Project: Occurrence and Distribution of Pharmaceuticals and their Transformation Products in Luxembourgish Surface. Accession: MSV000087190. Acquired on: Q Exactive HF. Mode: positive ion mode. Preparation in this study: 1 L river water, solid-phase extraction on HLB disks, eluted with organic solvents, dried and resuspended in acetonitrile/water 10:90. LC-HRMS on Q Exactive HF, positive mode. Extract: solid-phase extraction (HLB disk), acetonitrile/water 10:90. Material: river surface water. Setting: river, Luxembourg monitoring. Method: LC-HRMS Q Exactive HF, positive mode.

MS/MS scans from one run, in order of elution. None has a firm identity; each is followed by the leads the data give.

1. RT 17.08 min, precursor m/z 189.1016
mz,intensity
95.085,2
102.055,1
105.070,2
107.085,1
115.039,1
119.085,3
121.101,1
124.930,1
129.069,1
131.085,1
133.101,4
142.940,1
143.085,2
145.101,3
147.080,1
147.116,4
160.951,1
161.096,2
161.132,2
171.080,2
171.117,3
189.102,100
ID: Ion formula probably C11H13N2O+.

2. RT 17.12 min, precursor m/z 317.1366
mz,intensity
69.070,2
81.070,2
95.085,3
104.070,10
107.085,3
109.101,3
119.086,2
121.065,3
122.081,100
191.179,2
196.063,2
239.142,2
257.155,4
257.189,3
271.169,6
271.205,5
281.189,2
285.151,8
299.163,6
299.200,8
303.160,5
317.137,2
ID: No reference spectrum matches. Formula: undetermined. Low-mass fragments fit 122.081 C4H12NO3+, 104.070 C4H10NO2+.

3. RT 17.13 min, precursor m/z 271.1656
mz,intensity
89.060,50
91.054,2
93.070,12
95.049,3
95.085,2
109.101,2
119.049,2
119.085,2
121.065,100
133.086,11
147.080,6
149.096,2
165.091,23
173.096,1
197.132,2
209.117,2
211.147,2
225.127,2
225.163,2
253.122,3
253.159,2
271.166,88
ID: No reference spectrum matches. Formula: undetermined. Low-mass fragments fit 133.086 C6H13O3+, 121.065 C8H9O+, 93.070 C7H9+, 89.060 C4H9O2+.

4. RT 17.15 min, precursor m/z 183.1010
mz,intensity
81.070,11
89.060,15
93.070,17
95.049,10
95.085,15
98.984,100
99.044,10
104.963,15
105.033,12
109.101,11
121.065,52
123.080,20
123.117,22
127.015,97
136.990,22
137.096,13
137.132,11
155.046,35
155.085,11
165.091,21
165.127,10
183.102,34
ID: The ion is C10H15O3+. A better scan would help confirm this.

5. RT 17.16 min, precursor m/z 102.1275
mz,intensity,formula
56.050,1,
58.065,5,C3H8N+ (loss of C3H8)
72.081,2,C4H10N+ (loss of C2H6)
74.060,4,
74.096,10,C4H12N+ (loss of C2H4)
85.028,1,
102.128,100,C6H16N+ precursor
ID: Likely Triethylamine, CCN(CC)CC (C6H15N, [M+H]+). Class: Organonitrogen compounds.
Possible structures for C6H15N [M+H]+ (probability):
- Triethylamine, CCN(CC)CC, p=76%
- none of these, p=24%

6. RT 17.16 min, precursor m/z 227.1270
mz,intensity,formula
89.060,33,C4H9O2+ (loss of C8H10O2)
90.977,32,
91.054,3,
93.070,18,C7H9+ (loss of C5H10O4)
95.049,4,C6H7O+ (loss of C6H12O3)
109.101,2,
121.065,100,C8H9O+ (loss of C4H10O3)
133.086,2,
139.075,4,
147.081,3,
149.132,2,
157.101,2,
158.964,2,
165.091,15,C10H13O2+ (loss of C2H6O2)
171.117,2,
181.101,2,
185.133,2,
199.112,2,
199.148,2,
209.096,2,
209.132,3,
227.126,4,C12H19O4+ precursor
ID: Tentatively 2-[2-(2-phenoxyethoxy)ethoxy]ethanol, OCCOCCOCCOc1ccccc1 (C12H18O4, [M+H]+).
Possible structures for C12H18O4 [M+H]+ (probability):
- 2-[2-(2-phenoxyethoxy)ethoxy]ethanol, OCCOCCOCCOc1ccccc1, p=59%
- 2-[1-(2-phenoxyethoxy)ethoxy]ethanol, CC(OCCO)OCCOc1ccccc1, p=5%
- none of these, p=36%

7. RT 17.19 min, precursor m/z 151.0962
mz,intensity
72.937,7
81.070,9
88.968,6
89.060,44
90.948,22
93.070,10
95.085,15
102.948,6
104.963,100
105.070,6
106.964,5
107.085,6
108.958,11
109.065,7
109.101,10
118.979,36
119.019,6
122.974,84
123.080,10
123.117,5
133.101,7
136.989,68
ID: C6H15O4+; most likely C6H14O4 as [M+H]+. No structure assigned. Some main peaks are unassigned, so the spectrum may be mixed.

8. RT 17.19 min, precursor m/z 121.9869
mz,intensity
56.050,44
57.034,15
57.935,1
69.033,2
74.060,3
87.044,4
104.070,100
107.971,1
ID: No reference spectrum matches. Formula: undetermined.

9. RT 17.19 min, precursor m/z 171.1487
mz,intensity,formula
57.070,4,C4H9+ (loss of C5H10N2O)
69.070,3,C5H9+ (loss of C4H10N2O)
72.044,15,C3H6NO+ (loss of C6H13N)
73.028,3,
74.931,4,
83.085,5,C6H11+ (loss of C3H8N2O)
87.044,2,
89.071,41,C3H9N2O+ (loss of C6H10)
93.070,2,C7H9+ (loss of C2H10N2O)
97.065,1,
107.085,1,
111.080,2,C7H11O+ (loss of C2H8N2)
117.043,1,
125.096,2,C8H13O+ (loss of CH6N2)
129.070,2,
143.085,9,
153.041,1,
153.091,3,
153.127,1,
156.093,5,
157.018,2,
171.149,100,C9H19N2O+ precursor
ID: [M+H]+ of C9H18N2O; a weak lead is 3-Cyclohexyl-1,1-dimethylurea, CN(C)C(=O)NC1CCCCC1 or something close to it.
Possible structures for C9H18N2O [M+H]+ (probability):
- 3-Cyclohexyl-1,1-dimethylurea, CN(C)C(=O)NC1CCCCC1, p=32%
- none of these, p=68%

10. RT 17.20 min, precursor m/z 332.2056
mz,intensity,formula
52.083,2,
89.060,63,C4H9O2+
97.881,3,
107.070,4,
110.996,3,
121.065,100,C8H9O+
133.086,40,C6H13O3+ (loss of C10H17NO3)
147.080,6,C10H11O+ (loss of C6H19NO5)
165.091,56,C10H13O2+ (loss of C6H17NO4)
177.112,4,
209.117,11,
210.984,3,
271.989,5,
276.120,3,
286.188,3,
297.152,4,
314.181,3,
315.160,6,
315.179,5,C16H27O6+ (loss of NH3)
ID: Likely 2-[2-[2-[2-(2-phenoxyethoxy)ethoxy]ethoxy]ethoxy]ethanol, OCCOCCOCCOCCOCCOc1ccccc1 (C16H26O6, [M+NH4]+). Class: Phenol ethers.
Possible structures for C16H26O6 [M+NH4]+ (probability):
- 2-[2-[2-[2-(2-phenoxyethoxy)ethoxy]ethoxy]ethoxy]ethanol, OCCOCCOCCOCCOCCOc1ccccc1, p=74%
- none of these, p=26%

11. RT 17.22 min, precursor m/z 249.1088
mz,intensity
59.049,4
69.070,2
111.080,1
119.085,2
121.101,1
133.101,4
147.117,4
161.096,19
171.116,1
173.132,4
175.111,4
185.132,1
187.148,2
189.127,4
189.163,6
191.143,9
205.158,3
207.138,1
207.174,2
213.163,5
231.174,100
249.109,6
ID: The ion is C12H18NaO4+. Another ion of the same compound would help confirm this. Some main peaks are unassigned, so the spectrum may be mixed.

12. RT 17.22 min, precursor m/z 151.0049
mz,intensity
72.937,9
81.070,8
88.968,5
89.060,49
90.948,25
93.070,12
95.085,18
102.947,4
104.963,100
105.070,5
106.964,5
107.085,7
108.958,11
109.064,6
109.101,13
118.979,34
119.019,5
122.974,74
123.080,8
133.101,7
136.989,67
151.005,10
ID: Likely inorganic or metal-containing ion.

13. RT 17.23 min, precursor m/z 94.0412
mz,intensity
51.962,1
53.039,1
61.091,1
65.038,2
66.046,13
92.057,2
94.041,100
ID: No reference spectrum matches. Formula: undetermined. Mass differences fit CO to 66.046. Low-mass fragments fit 65.038 C5H5+, 53.039 C4H5+.

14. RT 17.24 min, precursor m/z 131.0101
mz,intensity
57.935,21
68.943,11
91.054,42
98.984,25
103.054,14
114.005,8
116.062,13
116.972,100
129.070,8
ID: Likely inorganic or metal-containing ion.

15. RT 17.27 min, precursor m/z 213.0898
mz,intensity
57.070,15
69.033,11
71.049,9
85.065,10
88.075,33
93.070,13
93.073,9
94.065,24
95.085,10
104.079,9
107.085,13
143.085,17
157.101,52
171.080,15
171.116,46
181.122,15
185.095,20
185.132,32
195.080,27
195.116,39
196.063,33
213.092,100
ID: Ion formula probably C14H13O2+. Another ion of the same compound would help confirm this.

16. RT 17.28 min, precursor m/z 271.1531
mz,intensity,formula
81.070,1,
89.060,49,C4H9O2+ (loss of C10H14O3)
91.054,2,
93.070,11,C7H9+ (loss of C7H14O5)
95.049,3,
107.070,1,
119.049,2,
119.085,2,
121.065,100,C8H9O+ (loss of C6H14O4)
133.086,10,C6H13O3+ (loss of C8H10O2)
147.080,5,C10H11O+ (loss of C4H12O4)
165.091,25,C10H13O2+ (loss of C4H10O3)
183.101,1,
187.111,1,
197.132,2,
209.117,2,
211.147,2,
225.127,2,
225.164,2,
253.122,2,
253.158,2,
271.151,10,C14H23O5+ precursor
ID: Likely 2-[2-[2-(2-phenoxyethoxy)ethoxy]ethoxy]ethanol, OCCOCCOCCOCCOc1ccccc1 (C14H22O5, [M+H]+).
Possible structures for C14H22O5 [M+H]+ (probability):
- 2-[2-[2-(2-phenoxyethoxy)ethoxy]ethoxy]ethanol, OCCOCCOCCOCCOc1ccccc1, p=77%
- none of these, p=23%

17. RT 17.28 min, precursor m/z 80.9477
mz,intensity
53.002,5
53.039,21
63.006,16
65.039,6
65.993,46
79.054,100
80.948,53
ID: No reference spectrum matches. Formula: undetermined.

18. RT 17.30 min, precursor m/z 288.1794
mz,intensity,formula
86.096,4,
89.060,71,C4H9O2+ (loss of C10H17NO3)
93.070,9,C7H9+ (loss of C7H17NO5)
113.097,3,
121.065,100,C8H9O+ (loss of C6H17NO4)
133.086,25,C6H13O3+ (loss of C8H13NO2)
139.076,3,
147.080,6,C10H11O+ (loss of C4H15NO4)
148.022,3,
149.096,4,C10H13O+ (loss of C4H13NO4)
165.091,56,
183.101,8,C10H15O3+ (loss of C4H11NO2)
209.117,8,C12H17O3+ (loss of C2H9NO2)
210.101,6,
210.111,6,C11H16NO3+ (loss of C3H10O2)
270.159,6,
270.193,6,
271.153,14,C14H23O5+ (loss of NH3)
ID: Likely 2-[2-[2-(2-phenoxyethoxy)ethoxy]ethoxy]ethanol, OCCOCCOCCOCCOc1ccccc1 (C14H22O5, [M+NH4]+). Class: Phenol ethers.
Possible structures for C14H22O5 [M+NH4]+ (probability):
- 2-[2-[2-(2-phenoxyethoxy)ethoxy]ethoxy]ethanol, OCCOCCOCCOCCOc1ccccc1, p=74%
- none of these, p=26%

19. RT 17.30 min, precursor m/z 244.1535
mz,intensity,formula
79.935,6,
86.115,7,
89.060,52,C4H9O2+ (loss of C8H13NO2)
91.054,6,C7H7+ (loss of C5H15NO4)
93.070,7,C7H9+ (loss of C5H13NO4)
95.049,6,C6H7O+ (loss of C6H15NO3)
121.065,100,C8H9O+ (loss of C4H13NO3)
133.086,16,C6H13O3+ (loss of C6H9NO)
138.156,6,
139.075,8,C8H11O2+ (loss of C4H11NO2)
165.090,46,C10H13O2+ (loss of C2H9NO2)
184.115,11,
198.135,8,
212.057,8,
216.069,8,
226.125,8,
227.127,12,C12H19O4+ (loss of NH3)
244.154,10,C12H22NO4+ precursor
ID: Tentatively 2-[2-(2-phenoxyethoxy)ethoxy]ethanol, OCCOCCOCCOc1ccccc1 (C12H18O4, [M+NH4]+).
Possible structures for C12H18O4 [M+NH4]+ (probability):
- 2-[2-(2-phenoxyethoxy)ethoxy]ethanol, OCCOCCOCCOc1ccccc1, p=61%
- none of these, p=39%

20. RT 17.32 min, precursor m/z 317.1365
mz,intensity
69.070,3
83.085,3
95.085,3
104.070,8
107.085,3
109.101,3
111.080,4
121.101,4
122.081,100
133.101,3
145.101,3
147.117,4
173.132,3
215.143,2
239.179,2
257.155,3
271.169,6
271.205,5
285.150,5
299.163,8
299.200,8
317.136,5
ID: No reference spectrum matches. Formula: undetermined. Low-mass fragments fit 122.081 C4H12NO3+, 104.070 C4H10NO2+.

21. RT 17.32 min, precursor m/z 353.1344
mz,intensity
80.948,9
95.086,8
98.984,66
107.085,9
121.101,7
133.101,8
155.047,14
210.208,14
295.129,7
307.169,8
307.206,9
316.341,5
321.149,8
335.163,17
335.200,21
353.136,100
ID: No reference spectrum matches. Formula: undetermined. Low-mass fragments fit 133.101 C10H13+, 121.101 C9H13+, 107.085 C8H11+, 95.086 C7H11+.

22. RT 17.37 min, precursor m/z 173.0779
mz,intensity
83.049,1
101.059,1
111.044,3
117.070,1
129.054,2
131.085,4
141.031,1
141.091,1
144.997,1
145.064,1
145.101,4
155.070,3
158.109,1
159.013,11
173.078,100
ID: Ion formula probably C6H14NaO4+. Another ion of the same compound would help confirm this.
